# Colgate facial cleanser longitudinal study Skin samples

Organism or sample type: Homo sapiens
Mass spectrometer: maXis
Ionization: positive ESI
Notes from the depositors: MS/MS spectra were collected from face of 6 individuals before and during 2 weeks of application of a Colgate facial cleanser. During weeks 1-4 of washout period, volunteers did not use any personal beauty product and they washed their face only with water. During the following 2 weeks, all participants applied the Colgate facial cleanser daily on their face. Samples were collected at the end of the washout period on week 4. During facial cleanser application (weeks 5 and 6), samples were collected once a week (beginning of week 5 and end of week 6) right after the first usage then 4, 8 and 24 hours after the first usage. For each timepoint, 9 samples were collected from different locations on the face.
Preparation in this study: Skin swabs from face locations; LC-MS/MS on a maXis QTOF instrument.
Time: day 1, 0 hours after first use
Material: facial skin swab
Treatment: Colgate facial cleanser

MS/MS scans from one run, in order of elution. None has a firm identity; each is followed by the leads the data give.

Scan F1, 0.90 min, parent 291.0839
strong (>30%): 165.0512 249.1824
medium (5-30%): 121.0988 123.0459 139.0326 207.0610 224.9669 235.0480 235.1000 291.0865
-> Composition C15H15O6+; not identified further. A better scan would help confirm this. Much of the strong signal is not assigned to this ion.

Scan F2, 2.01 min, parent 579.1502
strong (>30%): 163.0374 [C9H7O3+] 247.0551 259.0625 271.0609 [C15H11O5+] 271.1033 276.0558 289.0728 291.0807 409.0903 [C22H17O8+] 579.1463 [C30H27O12+ (precursor)]
-> Best ion formula, uncertain: C30H27O12+.

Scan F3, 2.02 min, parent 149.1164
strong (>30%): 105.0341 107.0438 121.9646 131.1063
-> C7H17O3+; most likely C7H16O3 as [M+H]+. No structure assigned.

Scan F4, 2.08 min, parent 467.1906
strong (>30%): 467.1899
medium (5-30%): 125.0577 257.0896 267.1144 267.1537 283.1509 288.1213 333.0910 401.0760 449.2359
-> Best ion formula, uncertain: C21H32NaO10+. This ion alone may not settle the call.

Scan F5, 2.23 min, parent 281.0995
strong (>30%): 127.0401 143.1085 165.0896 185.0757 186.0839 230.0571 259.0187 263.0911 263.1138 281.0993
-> Best ion formula, uncertain: C14H17O6+. A better scan would help confirm this.

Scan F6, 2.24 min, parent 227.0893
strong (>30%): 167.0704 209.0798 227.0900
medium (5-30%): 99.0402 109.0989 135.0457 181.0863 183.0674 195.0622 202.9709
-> Composition C11H15O5+; not identified further. A better scan would help confirm this.

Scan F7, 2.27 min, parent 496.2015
strong (>30%): 185.0789 [C9H13O4+]
medium (5-30%): 186.0826 209.0812 [C11H13O4+] 227.0870 239.1217 251.1245 281.1018 309.1318 347.1260 348.1343
-> [M+NH4]+ of C20H30O13; a weak lead is Kelampayoside A, COc1cc(OC2OC(COC3OCC(O)(CO)C3O)C(O)C(O)C2O)cc(OC)c1OC or something close to it.
Possible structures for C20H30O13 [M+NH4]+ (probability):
- Kelampayoside A, COc1cc(OC2OC(COC3OCC(O)(CO)C3O)C(O)C(O)C2O)cc(OC)c1OC, p=0.09
- COc1cc(OC2OC(COC3OCC(O)C(O)C3O)C(O)C(O)C2O)cc(OC)c1OC, p=0.03
- other, p=0.88

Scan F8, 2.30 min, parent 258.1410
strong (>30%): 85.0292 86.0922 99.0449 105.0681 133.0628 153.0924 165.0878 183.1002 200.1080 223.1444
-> Best ion formula, uncertain: C13H21O5+. The selected precursor is its M+1 isotope peak.
